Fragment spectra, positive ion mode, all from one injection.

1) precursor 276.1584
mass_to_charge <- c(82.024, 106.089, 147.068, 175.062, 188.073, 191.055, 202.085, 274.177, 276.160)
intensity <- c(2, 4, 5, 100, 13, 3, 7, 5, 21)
assignment <- c(NA, NA, NA, "C10H9NO2+•", NA, NA, "C12H12NO2+", NA, "C16H22NO3+ precursor")
-> Ion C16H22NO3+, likely [M+H]+ of C16H21NO3; structure open. Class: Quinolines and derivatives. A better scan would help confirm this. (p = 0.77). RT 362 s.
Possible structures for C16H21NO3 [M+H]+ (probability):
2-heptyl-1,3-dihydroxyquinolin-4-one, CCCCCCCc1c(O)c(=O)c2ccccc2n1O, p=7%
3-hydroxy-2-(7-hydroxyheptyl)-1H-quinolin-4-one, OCCCCCCCc1nc2ccccc2c(O)c1O (in silico), p=4%
something else, p=89%

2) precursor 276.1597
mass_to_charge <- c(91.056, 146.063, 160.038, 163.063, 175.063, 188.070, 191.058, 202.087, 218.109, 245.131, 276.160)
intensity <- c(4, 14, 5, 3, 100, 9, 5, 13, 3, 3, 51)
assignment <- c(NA, NA, NA, NA, "C10H9NO2+•", "C11H10NO2+", NA, "C12H12NO2+", NA, NA, "C16H22NO3+ precursor")
-> Ion C16H22NO3+, likely [M+H]+ of C16H21NO3; structure open. (p = 0.83). RT 359 s.
Possible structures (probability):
2-heptyl-1,3-dihydroxyquinolin-4-one, CCCCCCCc1c(O)c(=O)c2ccccc2n1O as [M+H]+, p=9%
3-hydroxy-2-(7-hydroxyheptyl)-1H-quinolin-4-one, OCCCCCCCc1nc2ccccc2c(O)c1O as [M+H]+ (in silico), p=6%
1-hydroxy-2-(7-hydroxyheptyl)quinolin-1-ium-4-ol, OCCCCCCCc1cc(O)c2ccccc2[n+]1O as [M+H]+, p=3%
CCCCCCCc1cc(=O)c2cccc(O)c2n1O as [M+H]+ (in silico), p=3%
something else, p=79%

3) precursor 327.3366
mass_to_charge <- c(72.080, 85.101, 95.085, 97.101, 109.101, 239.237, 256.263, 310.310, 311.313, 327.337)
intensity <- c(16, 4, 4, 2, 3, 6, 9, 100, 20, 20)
assignment <- c("C4H10N+", NA, NA, NA, NA, "C16H31O+", "C16H34NO+", "C20H40NO+", NA, "C20H43N2O+ precursor")
-> Ion C20H43N2O+, likely [M+H]+ of C20H42N2O; structure open. (p = 0.99). RT 369 s.
Possible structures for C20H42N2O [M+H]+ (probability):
palmitoylputrescine, CCCCCCCCCCCCCCCC(=O)NCCCCN, p=30%
N-(2-aminoethyl)octadecanamide, CCCCCCCCCCCCCCCCCC(=O)NCCN, p=4%
something else, p=66%

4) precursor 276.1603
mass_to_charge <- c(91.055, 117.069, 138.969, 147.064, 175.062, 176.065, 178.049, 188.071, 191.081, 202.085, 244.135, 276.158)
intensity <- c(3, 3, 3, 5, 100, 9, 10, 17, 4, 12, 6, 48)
assignment <- c(NA, NA, NA, NA, "C10H9NO2+•", NA, "C9H8NO3+", "C11H10NO2+", NA, NA, NA, "C16H22NO3+ precursor")
-> Ion C16H22NO3+, likely [M+H]+ of C16H21NO3; structure open. Class: Quinolines and derivatives. A better scan would help confirm this. (p = 0.80). RT 356 s.
Possible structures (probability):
2-heptyl-1,3-dihydroxyquinolin-4-one, CCCCCCCc1c(O)c(=O)c2ccccc2n1O as [M+H]+, p=8%
3-hydroxy-2-(7-hydroxyheptyl)-1H-quinolin-4-one, OCCCCCCCc1nc2ccccc2c(O)c1O as [M+H]+ (in silico), p=5%
1-hydroxy-2-(7-hydroxyheptyl)quinolin-1-ium-4-ol, OCCCCCCCc1cc(O)c2ccccc2[n+]1O as [M+H]+, p=3%
something else, p=84%

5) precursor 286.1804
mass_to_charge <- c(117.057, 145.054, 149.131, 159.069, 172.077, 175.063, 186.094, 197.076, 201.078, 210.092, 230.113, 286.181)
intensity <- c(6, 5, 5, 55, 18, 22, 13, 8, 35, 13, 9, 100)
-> Ion C18H24NO2+, likely [M+H]+ of C18H23NO2; structure open. RT 343 s.

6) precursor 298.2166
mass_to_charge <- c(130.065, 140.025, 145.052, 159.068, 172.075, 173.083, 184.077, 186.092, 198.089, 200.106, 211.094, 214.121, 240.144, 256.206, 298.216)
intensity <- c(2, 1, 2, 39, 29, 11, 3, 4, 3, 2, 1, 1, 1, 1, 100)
assignment <- c(NA, NA, NA, "C10H9NO+•", "C11H10NO+", "C11H11NO+•", NA, NA, NA, NA, NA, NA, NA, NA, "C20H28NO+ precursor")
-> [M+H]+ of C20H27NO; a weak lead is CCCCCCCCC=CCc1cc(=O)c2ccccc2[nH]1 or something close to it. Class: Quinolines and derivatives. (p = 0.52). RT 385 s.
Possible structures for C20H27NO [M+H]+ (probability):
CCCCCCCCC=CCc1cc(=O)c2ccccc2[nH]1, p=52%
2-[(E)-dec-1-enyl]-1-methylquinolin-4-one, CCCCCCCCC=Cc1cc(=O)c2ccccc2n1C, p=6%
2-octyl-1-prop-1-enylquinolin-4-one, CC=Cn1c(CCCCCCCC)cc(=O)c2ccccc21, p=4%
something else, p=38%

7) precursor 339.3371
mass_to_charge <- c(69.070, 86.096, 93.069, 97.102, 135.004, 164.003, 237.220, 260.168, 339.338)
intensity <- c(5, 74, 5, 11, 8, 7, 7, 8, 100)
assignment <- c("C5H9+", "C5H12N+", "C7H9+", NA, NA, NA, "C16H29O+", NA, "C21H43N2O+ precursor")
-> Tentative composition C21H43N2O+. (p = 0.72). RT 357 s.

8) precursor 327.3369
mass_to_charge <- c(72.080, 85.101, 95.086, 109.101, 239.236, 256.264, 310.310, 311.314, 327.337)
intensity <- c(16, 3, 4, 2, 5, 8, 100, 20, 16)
assignment <- c("C4H10N+", NA, NA, NA, "C16H31O+", "C16H34NO+", "C20H40NO+", NA, "C20H43N2O+ precursor")
-> Ion C20H43N2O+, likely [M+H]+ of C20H42N2O; structure open. Class: Fatty Acyls. (p = 0.99). RT 372 s.
Possible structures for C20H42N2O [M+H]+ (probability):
palmitoylputrescine, CCCCCCCCCCCCCCCC(=O)NCCCCN, p=30%
N-(2-aminoethyl)octadecanamide, CCCCCCCCCCCCCCCCCC(=O)NCCN, p=4%
something else, p=66%

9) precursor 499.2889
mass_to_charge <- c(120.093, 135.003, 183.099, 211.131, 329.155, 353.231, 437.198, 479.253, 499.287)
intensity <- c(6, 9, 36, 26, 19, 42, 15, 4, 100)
assignment <- c("C9H12+•", NA, "C8H16NaO3+", NA, "C14H26NaO7+", "C20H33O5+", NA, NA, "C24H44NaO9+ precursor")
-> [M+Na]+ of C24H44O9; a weak lead is CCCCCCCC(CC(=O)O)OC(=O)CC(CCCCC)OC1OC(C)C(O)C(O)C1O or something close to it. Class: Fatty Acyls. (p = 0.52). RT 394 s.
Possible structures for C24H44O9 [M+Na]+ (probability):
CCCCCCCC(CC(=O)O)OC(=O)CC(CCCCC)OC1OC(C)C(O)C(O)C1O, p=14%
CCCCCCCC(CC(=O)OC(CCCCC)CC(=O)O)OC1OC(C)C(O)C(O)C1O (in silico), p=5%
something else, p=81%

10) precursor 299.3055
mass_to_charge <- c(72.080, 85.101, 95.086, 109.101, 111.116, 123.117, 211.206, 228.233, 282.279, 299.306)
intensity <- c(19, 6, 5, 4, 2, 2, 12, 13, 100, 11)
assignment <- c("C4H10N+", "C6H13+", "C7H11+", NA, NA, NA, "C14H27O+", NA, "C18H36NO+", "C18H39N2O+ precursor")
-> Ion C18H39N2O+, likely [M+H]+ of C18H38N2O; structure open. Class: Fatty Acyls. (p = 0.97). RT 338 s.
Possible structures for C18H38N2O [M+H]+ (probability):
N-(4-aminobutyl)tetradecanamide, CCCCCCCCCCCCCC(=O)NCCCCN, p=30%
something else, p=70%

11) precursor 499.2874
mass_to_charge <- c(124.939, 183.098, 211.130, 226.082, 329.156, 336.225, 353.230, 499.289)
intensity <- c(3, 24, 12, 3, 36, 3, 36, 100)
assignment <- c(NA, "C8H16NaO3+", "C10H20NaO3+", NA, "C14H26NaO7+", NA, "C18H34NaO5+", "C24H44NaO9+ precursor")
-> [M+Na]+ of C24H44O9; a weak lead is CCCCCCCC(CC(=O)O)OC(=O)CC(CCCCC)OC1OC(C)C(O)C(O)C1O or something close to it. Class: Fatty Acyls. (p = 0.52). RT 391 s.
Possible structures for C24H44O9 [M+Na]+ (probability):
CCCCCCCC(CC(=O)O)OC(=O)CC(CCCCC)OC1OC(C)C(O)C(O)C1O, p=14%
CCCCCCCC(CC(=O)OC(CCCCC)CC(=O)O)OC1OC(C)C(O)C(O)C1O (in silico), p=5%
something else, p=81%

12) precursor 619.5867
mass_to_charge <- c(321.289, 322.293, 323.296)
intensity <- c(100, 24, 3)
assignment <- c("C20H37N2O+", NA, NA)
-> A weak lead: FA 14:0 amide of putrescine, C18H38N2O, [2M+Na]+. This ion alone may not settle the call. (p = 0.73). RT 338 s.

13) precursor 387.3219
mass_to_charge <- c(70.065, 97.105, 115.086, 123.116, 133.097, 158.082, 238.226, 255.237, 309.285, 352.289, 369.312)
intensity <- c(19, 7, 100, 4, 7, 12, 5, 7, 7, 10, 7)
assignment <- c("C4H8N+", NA, "C5H11N2O+", NA, "C5H13N2O2+", "C7H12NO3+", NA, NA, NA, NA, "C21H41N2O3+")
-> [M+H]+ of C21H42N2O4; a weak lead is 3-hydroxyhexadecanoyl ornithine, CCCCCCCCCCCCCC(O)CC(=O)NC(CCCN)C(=O)O or something close to it. Class: Carboxylic acids and derivatives. (p = 0.69). RT 337 s.
Possible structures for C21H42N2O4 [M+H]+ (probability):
3-hydroxyhexadecanoyl ornithine, CCCCCCCCCCCCCC(O)CC(=O)NC(CCCN)C(=O)O, p=21%
something else, p=79%

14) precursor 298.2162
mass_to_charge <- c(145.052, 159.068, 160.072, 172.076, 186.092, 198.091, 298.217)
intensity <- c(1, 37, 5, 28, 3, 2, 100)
assignment <- c(NA, "C10H9NO+•", NA, "C11H10NO+", "C12H12NO+", "C13H12NO+", "C20H28NO+ precursor")
-> [M+H]+ of C20H27NO; a weak lead is CCCCCCCCC=CCc1cc(=O)c2ccccc2[nH]1 or something close to it. Class: Quinolines and derivatives. (p = 0.52). RT 387 s.
Possible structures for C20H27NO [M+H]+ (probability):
CCCCCCCCC=CCc1cc(=O)c2ccccc2[nH]1, p=52%
2-[(E)-dec-1-enyl]-1-methylquinolin-4-one, CCCCCCCCC=Cc1cc(=O)c2ccccc2n1C, p=6%
2-octyl-1-prop-1-enylquinolin-4-one, CC=Cn1c(CCCCCCCC)cc(=O)c2ccccc21, p=4%
something else, p=38%

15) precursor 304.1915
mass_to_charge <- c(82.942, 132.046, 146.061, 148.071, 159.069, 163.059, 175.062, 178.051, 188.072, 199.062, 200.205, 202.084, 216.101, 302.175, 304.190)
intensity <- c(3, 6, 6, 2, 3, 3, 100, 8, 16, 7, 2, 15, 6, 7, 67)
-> Tentative formulas, best first: C18H26NO3+ (30% of fragment height). RT 390 s.

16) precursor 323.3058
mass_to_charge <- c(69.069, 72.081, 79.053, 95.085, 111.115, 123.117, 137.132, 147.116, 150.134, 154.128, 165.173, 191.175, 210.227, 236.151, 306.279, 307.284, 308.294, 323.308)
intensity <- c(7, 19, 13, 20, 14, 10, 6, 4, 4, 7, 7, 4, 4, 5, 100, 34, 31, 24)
assignment <- c("C5H9+", "C4H10N+", "C6H7+", "C7H11+", NA, "C9H15+", "C10H17+", NA, NA, NA, NA, NA, NA, NA, "C20H36NO+", NA, NA, "C20H39N2O+ precursor")
-> A weak lead: FA 16:2 amide of putrescine, C20H38N2O, [M+H]+. (p = 0.89). RT 343 s.

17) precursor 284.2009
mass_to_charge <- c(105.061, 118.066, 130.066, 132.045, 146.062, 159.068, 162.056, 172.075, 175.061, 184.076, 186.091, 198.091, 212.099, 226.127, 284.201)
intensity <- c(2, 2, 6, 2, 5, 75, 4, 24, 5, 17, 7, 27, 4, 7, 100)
assignment <- c(NA, NA, NA, NA, NA, "C10H9NO+•", NA, "C11H10NO+", NA, "C12H10NO+", "C12H12NO+", "C13H12NO+", NA, NA, "C19H26NO+ precursor")
-> Ion C19H26NO+, likely [M+H]+ of C19H25NO; structure open. Class: Quinolines and derivatives. (p = 0.85). RT 367 s.
Possible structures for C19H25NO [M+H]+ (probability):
CCCCCCCCC=Cc1cc(=O)c2ccccc2[nH]1 (in silico), p=15%
3-methyl-2-[(E)-non-1-enyl]-1H-quinolin-4-one, CCCCCCCC=Cc1[nH]c2ccccc2c(=O)c1C, p=3%
something else, p=82%

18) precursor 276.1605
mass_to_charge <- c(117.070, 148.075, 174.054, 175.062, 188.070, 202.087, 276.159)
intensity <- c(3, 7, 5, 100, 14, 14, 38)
assignment <- c(NA, "C9H10NO+", "C10H8NO2+", "C10H9NO2+•", "C11H10NO2+", "C12H12NO2+", "C16H22NO3+ precursor")
-> Ion C16H22NO3+, likely [M+H]+ of C16H21NO3; structure open. (p = 0.84). RT 358 s.
Possible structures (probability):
2-heptyl-1,3-dihydroxyquinolin-4-one, CCCCCCCc1c(O)c(=O)c2ccccc2n1O as [M+H]+, p=9%
3-hydroxy-2-(7-hydroxyheptyl)-1H-quinolin-4-one, OCCCCCCCc1nc2ccccc2c(O)c1O as [M+H]+ (in silico), p=6%
1-hydroxy-2-(7-hydroxyheptyl)quinolin-1-ium-4-ol, OCCCCCCCc1cc(O)c2ccccc2[n+]1O as [M+H]+, p=3%
CCCCCCCc1cc(=O)c2cccc(O)c2n1O as [M+H]+ (in silico), p=3%
something else, p=79%

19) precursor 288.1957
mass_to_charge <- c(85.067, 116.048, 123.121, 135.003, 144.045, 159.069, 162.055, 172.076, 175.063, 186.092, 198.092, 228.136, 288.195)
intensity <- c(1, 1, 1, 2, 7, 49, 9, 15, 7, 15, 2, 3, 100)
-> Ion formula C18H26NO2+; adduct and structure open. A better scan would help confirm this. RT 379 s.

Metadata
Organism: Pseudomonas aeruginosa
Instrument: impact HD
Time: 48 h
Origin: cystic fibrosis clinical isolate
Extract: ethyl acetate:methanol 1:1
Medium: dialyzed bovine submaxillary mucin SCFM2 artificial sputum medium
Strain: mFLRO1
Study: Pseudomonas aeruginosa Strains in dBSM SCFM2
